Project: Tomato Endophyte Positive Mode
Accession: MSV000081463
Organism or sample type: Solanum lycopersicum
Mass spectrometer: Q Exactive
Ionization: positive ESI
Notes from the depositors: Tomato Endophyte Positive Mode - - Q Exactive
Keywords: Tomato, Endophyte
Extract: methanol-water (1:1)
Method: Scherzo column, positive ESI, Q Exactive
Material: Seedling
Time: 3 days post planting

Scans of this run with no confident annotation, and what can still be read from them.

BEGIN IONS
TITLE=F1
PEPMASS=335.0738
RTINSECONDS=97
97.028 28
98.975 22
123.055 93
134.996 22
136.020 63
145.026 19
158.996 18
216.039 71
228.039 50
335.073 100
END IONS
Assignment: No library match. No confident formula. Fragments with one fitting formula: 123.055 C6H7N2O+, 97.028 C5H5O2+.

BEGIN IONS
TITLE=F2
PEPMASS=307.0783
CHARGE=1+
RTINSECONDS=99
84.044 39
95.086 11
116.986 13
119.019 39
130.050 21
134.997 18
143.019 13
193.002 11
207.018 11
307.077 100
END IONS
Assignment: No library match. No confident formula. Fragments with one fitting formula: 130.050 C5H8NO3+, 95.086 C7H11+, 84.044 C4H6NO+.

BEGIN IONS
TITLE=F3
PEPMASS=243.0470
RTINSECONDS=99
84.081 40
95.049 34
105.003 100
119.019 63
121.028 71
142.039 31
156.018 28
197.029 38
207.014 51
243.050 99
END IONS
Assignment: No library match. No confident formula.

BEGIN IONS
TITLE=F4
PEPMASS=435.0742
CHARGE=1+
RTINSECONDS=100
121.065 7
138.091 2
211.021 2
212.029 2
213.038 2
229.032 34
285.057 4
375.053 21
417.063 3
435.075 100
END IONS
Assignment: Tentative composition C14H20NaO14+. Confidence 0.83.
Peak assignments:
435.075: C14H20NaO14+ (precursor)
417.063: C14H18NaO13+ (H2O lost)
375.053: C12H16NaO12+ (C2H4O2 lost)
285.057: C10H14NaO8+
229.032: C7H10NaO7+
213.038: C7H10NaO6+
211.021: C7H8NaO6+
121.065: C8H9O+

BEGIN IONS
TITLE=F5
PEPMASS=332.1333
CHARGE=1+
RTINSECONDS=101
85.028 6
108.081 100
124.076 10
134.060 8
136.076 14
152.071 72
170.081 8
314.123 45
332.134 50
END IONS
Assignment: [M+H]+ of C14H21NO8; a weak lead is Pyridoxine + O-Hex, Cc1ncc(COC2OC(CO)C(O)C(O)C2O)c(CO)c1O or something close to it. Likely class: Pyridines and derivatives. Confidence 0.68.
Peak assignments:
332.134: C14H22NO8+ (precursor)
314.123: C14H20NO7+ (H2O lost)
170.081: C8H12NO3+
152.071: C8H10NO2+
136.076: C8H10NO+
134.060: C8H8NO+
124.076: C7H10NO+
108.081: C7H10N+
85.028: C4H5O2+
Possible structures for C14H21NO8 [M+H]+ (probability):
Pyridoxine + O-Hex, Cc1ncc(COC2OC(CO)C(O)C(O)C2O)c(CO)c1O (24%)
Cc1ncc(COCC2OC(O)C(O)C(O)C2O)c(CO)c1O (6%)
Cc1ncc(COC2(CO)OC(CO)C(O)C2O)c(CO)c1O (4%)
other (66%)

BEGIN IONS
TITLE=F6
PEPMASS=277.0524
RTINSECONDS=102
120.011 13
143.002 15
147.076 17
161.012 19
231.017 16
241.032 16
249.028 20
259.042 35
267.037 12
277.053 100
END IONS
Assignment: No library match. No confident formula. Neutral losses: H2O to 259.042, 2 H2O to 241.032.

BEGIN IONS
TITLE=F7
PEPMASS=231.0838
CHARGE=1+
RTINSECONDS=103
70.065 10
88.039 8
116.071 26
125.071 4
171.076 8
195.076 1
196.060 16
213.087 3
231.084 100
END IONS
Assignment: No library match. No confident formula. Fragments with one fitting formula: 171.076 C7H11N2O3+, 125.071 C6H9N2O+, 88.039 C3H6NO2+, 70.065 C4H8N+.

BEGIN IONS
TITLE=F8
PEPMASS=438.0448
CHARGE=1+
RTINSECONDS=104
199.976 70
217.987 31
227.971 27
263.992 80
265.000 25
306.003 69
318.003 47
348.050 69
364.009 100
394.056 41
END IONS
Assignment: Likely iron adduct ion: FeC14H22O12+. Confidence 0.84.

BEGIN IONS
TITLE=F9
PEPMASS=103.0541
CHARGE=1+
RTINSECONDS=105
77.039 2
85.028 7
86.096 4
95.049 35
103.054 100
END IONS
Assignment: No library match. No confident formula. Fragments with one fitting formula: 77.039 C6H5+.

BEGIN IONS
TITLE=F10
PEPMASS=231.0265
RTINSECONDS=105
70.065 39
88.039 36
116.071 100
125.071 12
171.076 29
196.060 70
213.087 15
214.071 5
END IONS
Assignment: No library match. No confident formula. Fragments with one fitting formula: 88.039 C3H6NO2+, 70.065 C4H8N+.

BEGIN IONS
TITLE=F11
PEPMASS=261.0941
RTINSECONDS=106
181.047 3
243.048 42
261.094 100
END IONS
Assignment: Tentative composition C9H18NaO7+. This ion alone may not settle the call.

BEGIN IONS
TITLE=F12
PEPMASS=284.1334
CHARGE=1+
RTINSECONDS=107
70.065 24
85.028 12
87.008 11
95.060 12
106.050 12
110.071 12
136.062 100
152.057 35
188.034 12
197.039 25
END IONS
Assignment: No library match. No confident formula. Fragments with one fitting formula: 110.071 C5H8N3+, 106.050 C3H8NO3+, 95.060 C5H7N2+, 87.008 C3H3O3+, 85.028 C4H5O2+, 70.065 C4H8N+.

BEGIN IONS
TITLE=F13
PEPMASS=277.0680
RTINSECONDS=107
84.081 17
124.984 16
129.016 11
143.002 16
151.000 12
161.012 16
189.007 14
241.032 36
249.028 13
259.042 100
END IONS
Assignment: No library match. No confident formula. Fragments with one fitting formula: 84.081 C5H10N+.

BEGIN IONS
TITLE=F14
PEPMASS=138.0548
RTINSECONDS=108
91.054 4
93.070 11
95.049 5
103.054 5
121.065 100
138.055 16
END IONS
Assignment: Tentative composition C7H8NO2+. Much of the strong signal is not assigned to this ion.

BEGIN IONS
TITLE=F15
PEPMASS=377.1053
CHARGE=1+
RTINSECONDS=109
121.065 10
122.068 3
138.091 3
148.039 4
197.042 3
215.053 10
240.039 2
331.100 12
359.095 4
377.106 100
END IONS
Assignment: Likely formula C13H22O11 ([M+Na]+, ion C13H22NaO11+). A better scan would help confirm this. Confidence 0.91.
Peak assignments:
377.106: C13H22NaO11+ (precursor)
359.095: C13H20NaO10+ (H2O lost)
331.100: C12H20NaO9+ (CH2O2 lost)
215.053: C7H12NaO6+
197.042: C7H10NaO5+
121.065: C8H9O+

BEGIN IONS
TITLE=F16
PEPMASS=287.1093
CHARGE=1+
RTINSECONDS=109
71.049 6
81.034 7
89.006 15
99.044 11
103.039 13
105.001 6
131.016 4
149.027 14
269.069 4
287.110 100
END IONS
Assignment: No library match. No confident formula. Fragments with one fitting formula: 103.039 C4H7O3+, 99.044 C5H7O2+, 81.034 C5H5O+, 71.049 C4H7O+.

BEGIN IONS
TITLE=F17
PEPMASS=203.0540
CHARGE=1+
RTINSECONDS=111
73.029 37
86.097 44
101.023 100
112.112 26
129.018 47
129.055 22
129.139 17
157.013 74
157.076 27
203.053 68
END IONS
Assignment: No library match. No confident formula. Neutral losses: C2H6O to 157.013, C2H2O3 to 129.055. Fragments with one fitting formula: 157.013 C6H5O5+, 129.055 C6H9O3+, 129.018 C5H5O4+, 101.023 C4H5O3+, 73.029 C3H5O2+.

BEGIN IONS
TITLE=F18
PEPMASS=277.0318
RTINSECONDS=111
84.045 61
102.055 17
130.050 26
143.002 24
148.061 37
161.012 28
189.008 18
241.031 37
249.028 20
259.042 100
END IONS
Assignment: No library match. No confident formula. Fragments with one fitting formula: 148.061 C5H10NO4+, 130.050 C5H8NO3+, 102.055 C4H8NO2+, 84.045 C4H6NO+.

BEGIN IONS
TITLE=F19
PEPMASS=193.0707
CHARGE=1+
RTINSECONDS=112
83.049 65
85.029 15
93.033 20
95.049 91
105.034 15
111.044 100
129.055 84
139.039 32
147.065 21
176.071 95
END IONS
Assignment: Tentatively Quinic acid, O=C(O)C1(O)CC(O)C(O)C(O)C1 (C7H12O6, [M+H]+). Confidence 0.51.
Peak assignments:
147.065: C6H11O4+ (CH2O2 lost)
139.039: C7H7O3+ (3 H2O lost)
129.055: C6H9O3+ (CH2O2 + H2O lost)
111.044: C6H7O2+ (CH6O4 lost)
95.049: C6H7O+ (CH6O5 lost)
93.033: C6H5O+
85.029: C4H5O2+
83.049: C5H7O+
Possible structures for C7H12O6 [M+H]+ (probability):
Quinic acid, O=C(O)C1(O)CC(O)C(O)C(O)C1 (51%)
1,2,4,5-tetrahydroxycyclohexane-1-carboxylic acid, O=C(O)C1(O)CC(O)C(O)CC1O (3%)
other (46%)

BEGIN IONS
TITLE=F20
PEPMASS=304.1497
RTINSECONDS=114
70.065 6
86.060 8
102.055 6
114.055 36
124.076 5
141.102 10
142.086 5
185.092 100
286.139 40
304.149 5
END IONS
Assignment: Likely Nicotianamine, NC(CCNC(CCN1CCC1C(=O)O)C(=O)O)C(=O)O (C12H21N3O6, [M+H]+). Likely class: Carboxylic acids and derivatives. Confidence 0.75.
Peak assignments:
304.149: C12H22N3O6+ (precursor)
286.139: C12H20N3O5+ (H2O lost)
185.092: C8H13N2O3+
142.086: C7H12NO2+
141.102: C7H13N2O+
124.076: C7H10NO+
114.055: C5H8NO2+ (piece *CN1CCC1C(=O)O)
102.055: C4H8NO2+
86.060: C4H8NO+
70.065: C4H8N+
Possible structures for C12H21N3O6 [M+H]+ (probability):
Nicotianamine, NC(CCNC(CCN1CCC1C(=O)O)C(=O)O)C(=O)O (75%)
other (25%)

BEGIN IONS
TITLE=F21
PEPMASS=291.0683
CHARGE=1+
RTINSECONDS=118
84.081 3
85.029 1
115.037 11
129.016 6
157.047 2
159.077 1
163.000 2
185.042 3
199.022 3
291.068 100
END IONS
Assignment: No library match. No confident formula. Neutral losses: C6H10O5 to 129.016, C6H8O6 to 115.037. Fragments with one fitting formula: 159.077 C6H11N2O3+, 85.029 C4H5O2+, 84.081 C5H10N+.

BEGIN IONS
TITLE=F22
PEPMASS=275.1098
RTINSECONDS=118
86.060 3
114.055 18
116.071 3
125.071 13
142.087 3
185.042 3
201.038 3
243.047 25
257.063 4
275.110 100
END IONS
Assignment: Likely metal adduct ion. Confidence 0.57.

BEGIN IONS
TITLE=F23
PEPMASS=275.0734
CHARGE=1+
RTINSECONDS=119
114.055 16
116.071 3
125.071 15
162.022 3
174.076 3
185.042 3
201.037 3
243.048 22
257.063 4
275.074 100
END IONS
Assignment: Ion formula C9H16NaO8+; adduct and structure open. A better scan would help confirm this.

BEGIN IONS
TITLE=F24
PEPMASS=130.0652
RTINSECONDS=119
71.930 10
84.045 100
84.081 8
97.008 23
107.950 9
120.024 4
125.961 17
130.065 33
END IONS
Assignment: Tentative composition C9H8N+. Possibly formed in the source. Much of the strong signal is not assigned to this ion.

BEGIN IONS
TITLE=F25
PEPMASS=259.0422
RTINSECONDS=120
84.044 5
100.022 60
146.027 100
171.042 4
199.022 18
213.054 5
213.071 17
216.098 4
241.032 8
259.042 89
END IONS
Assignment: Likely formula C8H12O8 ([M+Na]+, ion C8H12NaO8+). Much of the strong signal is not assigned to this ion.

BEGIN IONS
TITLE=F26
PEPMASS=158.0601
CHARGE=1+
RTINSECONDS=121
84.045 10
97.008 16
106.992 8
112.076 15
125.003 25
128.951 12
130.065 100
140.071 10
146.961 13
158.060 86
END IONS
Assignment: Tentative composition C10H8NO+. Possibly formed in the source. Confidence 0.82.
Peak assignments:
158.060: C10H8NO+ (precursor)
130.065: C9H8N+ (CO lost)

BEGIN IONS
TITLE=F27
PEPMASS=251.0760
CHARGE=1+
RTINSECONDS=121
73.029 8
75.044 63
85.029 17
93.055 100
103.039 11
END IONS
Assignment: Tentative composition C9H15O8+. Confidence 0.76.
Peak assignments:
103.039: C4H7O3+
93.055: C3H9O3+
85.029: C4H5O2+
75.044: C3H7O2+
73.029: C3H5O2+
Possible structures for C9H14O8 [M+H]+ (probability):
O=C1OC(C(O)CO)C(OCC(O)CO)=C1O (19%)
O=C1OC(C(O)CO)C(O)=C1OCC(O)CO (12%)
O=C1OC(C(CO)OCC(O)CO)C(O)=C1O (5%)
other (64%)

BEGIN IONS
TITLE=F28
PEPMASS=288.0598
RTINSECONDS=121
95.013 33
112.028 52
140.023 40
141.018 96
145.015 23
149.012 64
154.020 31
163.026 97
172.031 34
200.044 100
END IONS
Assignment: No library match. No confident formula. Neutral losses: C6H8O6 to 112.028. Fragments with one fitting formula: 141.018 C6H5O4+, 95.013 C5H3O2+.

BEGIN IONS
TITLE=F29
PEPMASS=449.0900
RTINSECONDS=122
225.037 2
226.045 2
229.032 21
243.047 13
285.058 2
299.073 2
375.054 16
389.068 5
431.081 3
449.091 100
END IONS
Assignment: Tentative composition C15H22NaO14+. Confidence 0.70.
Peak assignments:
449.091: C15H22NaO14+ (precursor)
431.081: C15H20NaO13+ (H2O lost)
389.068: C13H18NaO12+ (C2H4O2 lost)
375.054: C12H16NaO12+ (C3H6O2 lost)
299.073: C11H16NaO8+
285.058: C10H14NaO8+
243.047: C8H12NaO7+
229.032: C7H10NaO7+
225.037: C8H10NaO6+

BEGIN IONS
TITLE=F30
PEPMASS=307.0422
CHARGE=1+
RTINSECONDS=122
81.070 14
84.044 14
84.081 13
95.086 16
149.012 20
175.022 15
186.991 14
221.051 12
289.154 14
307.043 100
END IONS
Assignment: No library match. No confident formula. Fragments with one fitting formula: 95.086 C7H11+, 84.081 C5H10N+, 84.044 C4H6NO+, 81.070 C6H9+.

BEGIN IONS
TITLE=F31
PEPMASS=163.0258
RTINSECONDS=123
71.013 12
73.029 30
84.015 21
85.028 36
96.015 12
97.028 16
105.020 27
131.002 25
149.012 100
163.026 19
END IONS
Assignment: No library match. No confident formula. Fragments with one fitting formula: 97.028 C5H5O2+, 85.028 C4H5O2+, 73.029 C3H5O2+, 71.013 C3H3O2+.

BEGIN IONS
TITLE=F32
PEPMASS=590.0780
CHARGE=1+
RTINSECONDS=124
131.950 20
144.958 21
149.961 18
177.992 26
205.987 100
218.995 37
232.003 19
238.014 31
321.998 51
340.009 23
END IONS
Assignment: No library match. Tentative formulas, best first: C17H26N3O16P2+ (100% of fragment height). Top candidate: [M+H]+ of C17H25N3O16P2. Under C17H26N3O16P2+: assigned ions: 232.003 C6H8N3O3P2+, 205.987 C4H6N3O3P2+.

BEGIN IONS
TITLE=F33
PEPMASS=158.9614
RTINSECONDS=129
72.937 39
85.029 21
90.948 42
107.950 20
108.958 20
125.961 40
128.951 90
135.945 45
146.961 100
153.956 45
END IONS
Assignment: Likely inorganic or metal-containing ion. Confidence 0.80.

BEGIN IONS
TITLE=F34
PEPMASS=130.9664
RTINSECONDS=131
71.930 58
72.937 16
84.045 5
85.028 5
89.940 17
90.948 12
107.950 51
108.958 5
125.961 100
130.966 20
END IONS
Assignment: Likely inorganic or metal-containing ion. Confidence 0.80.
